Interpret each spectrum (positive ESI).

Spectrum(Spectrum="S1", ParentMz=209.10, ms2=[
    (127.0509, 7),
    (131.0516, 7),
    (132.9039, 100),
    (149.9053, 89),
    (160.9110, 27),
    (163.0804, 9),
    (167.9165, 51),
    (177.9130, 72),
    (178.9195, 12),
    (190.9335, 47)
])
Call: Likely inorganic or metal-containing ion. (p = 0.80). Observed at 5.2 min.

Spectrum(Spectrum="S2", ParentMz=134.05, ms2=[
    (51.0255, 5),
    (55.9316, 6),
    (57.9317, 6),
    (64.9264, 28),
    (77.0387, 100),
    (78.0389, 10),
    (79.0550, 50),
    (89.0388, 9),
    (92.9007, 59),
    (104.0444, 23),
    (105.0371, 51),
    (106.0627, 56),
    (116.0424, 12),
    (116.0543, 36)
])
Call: Likely inorganic or metal-containing ion. This scan alone may not settle the call. (p = 0.78). Observed at 5.2 min.

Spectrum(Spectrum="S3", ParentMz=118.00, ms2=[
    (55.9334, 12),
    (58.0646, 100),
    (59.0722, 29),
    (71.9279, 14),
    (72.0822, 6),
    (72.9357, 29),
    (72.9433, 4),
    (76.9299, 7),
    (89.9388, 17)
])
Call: Likely inorganic or metal-containing ion. (p = 0.80). Observed at 5.2 min.

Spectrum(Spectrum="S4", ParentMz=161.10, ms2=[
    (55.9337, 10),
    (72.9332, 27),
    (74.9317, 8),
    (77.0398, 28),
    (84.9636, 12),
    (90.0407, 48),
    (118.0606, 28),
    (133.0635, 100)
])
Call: Likely inorganic or metal-containing ion. This scan alone may not settle the call. (p = 0.78). Observed at 5.2 min.

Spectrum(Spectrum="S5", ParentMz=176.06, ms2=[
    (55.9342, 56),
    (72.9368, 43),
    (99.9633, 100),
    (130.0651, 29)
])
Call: Likely inorganic or metal-containing ion. This scan alone may not settle the call. (p = 0.78). Observed at 5.2 min.

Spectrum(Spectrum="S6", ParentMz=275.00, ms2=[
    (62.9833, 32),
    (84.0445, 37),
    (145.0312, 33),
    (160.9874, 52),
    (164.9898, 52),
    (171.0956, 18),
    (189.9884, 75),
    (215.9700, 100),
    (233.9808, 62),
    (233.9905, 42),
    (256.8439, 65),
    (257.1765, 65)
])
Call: Likely inorganic or metal-containing ion. This scan alone may not settle the call. (p = 0.78). Observed at 5.2 min.

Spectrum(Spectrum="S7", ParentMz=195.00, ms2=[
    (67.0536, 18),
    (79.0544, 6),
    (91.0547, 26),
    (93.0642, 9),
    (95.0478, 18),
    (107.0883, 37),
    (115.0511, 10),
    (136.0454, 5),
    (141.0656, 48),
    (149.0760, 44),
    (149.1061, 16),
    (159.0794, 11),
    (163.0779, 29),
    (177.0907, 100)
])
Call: Formula: undetermined. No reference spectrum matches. Observed at 5.2 min.

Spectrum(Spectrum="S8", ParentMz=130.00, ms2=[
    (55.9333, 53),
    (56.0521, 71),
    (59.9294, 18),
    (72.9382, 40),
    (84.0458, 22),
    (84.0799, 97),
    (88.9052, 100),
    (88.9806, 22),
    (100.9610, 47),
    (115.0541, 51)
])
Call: Likely inorganic or metal-containing ion. (p = 0.80). Observed at 5.2 min.

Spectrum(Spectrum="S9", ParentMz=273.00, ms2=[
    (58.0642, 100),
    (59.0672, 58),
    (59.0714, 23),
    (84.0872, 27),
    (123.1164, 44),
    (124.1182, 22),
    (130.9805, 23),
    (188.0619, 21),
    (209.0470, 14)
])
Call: Likely inorganic or metal-containing ion. This scan alone may not settle the call. (p = 0.78). Observed at 5.2 min.

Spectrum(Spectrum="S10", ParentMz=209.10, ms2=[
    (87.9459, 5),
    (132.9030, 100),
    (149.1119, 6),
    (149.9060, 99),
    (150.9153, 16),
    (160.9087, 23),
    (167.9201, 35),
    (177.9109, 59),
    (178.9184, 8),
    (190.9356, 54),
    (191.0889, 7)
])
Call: Likely inorganic or metal-containing ion. (p = 0.80). Observed at 5.2 min.

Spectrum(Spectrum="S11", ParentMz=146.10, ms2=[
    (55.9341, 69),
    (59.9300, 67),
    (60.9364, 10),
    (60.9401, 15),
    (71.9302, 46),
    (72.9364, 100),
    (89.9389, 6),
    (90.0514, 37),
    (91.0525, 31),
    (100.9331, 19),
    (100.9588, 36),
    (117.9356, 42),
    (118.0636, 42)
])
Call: Likely inorganic or metal-containing ion. (p = 0.80). Observed at 5.2 min.

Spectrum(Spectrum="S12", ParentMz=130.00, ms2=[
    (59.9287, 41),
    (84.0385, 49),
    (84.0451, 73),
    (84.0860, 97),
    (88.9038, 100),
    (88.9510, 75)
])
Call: Likely inorganic or metal-containing ion. This scan alone may not settle the call. (p = 0.78). Observed at 5.2 min.

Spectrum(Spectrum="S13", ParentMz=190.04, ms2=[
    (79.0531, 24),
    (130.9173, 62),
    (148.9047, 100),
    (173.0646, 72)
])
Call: Likely inorganic or metal-containing ion. This scan alone may not settle the call. (p = 0.78). Observed at 5.2 min.

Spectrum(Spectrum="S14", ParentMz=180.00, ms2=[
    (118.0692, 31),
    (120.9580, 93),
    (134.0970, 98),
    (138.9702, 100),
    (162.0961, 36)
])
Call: Likely inorganic or metal-containing ion. This scan alone may not settle the call. (p = 0.78). Observed at 5.2 min.

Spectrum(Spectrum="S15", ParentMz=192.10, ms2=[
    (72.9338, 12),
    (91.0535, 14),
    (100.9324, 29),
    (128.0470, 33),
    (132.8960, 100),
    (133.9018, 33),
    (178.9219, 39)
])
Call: Likely inorganic or metal-containing ion. This scan alone may not settle the call. (p = 0.78). Observed at 5.2 min.

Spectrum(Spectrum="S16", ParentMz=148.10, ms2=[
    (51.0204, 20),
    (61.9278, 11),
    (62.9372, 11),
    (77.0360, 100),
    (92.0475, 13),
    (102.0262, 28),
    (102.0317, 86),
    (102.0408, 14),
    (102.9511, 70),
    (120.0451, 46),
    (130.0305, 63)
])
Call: Likely inorganic or metal-containing ion. This scan alone may not settle the call. (p = 0.78). Observed at 5.2 min.

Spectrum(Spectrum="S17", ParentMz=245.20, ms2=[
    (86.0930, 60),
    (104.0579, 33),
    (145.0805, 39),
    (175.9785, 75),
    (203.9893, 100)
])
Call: Likely inorganic or metal-containing ion. This scan alone may not settle the call. (p = 0.78). Observed at 5.2 min.

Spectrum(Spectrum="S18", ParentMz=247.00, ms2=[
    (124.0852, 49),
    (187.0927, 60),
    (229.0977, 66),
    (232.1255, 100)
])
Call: Likely inorganic or metal-containing ion. This scan alone may not settle the call. (p = 0.78). Observed at 5.2 min.

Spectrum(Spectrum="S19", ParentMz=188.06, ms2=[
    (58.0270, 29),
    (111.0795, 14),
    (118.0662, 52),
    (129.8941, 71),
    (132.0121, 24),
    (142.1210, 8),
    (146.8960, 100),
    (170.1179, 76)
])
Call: Likely inorganic or metal-containing ion. This scan alone may not settle the call. (p = 0.78). Observed at 5.2 min.

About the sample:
Organism: Mus musculus
MS platform: ABI Sciex 5600 TripleTOF
Genotype: Ahr heterozygous (Ahr+/-)
Material: serum
Treatment: none (chow diet)
Run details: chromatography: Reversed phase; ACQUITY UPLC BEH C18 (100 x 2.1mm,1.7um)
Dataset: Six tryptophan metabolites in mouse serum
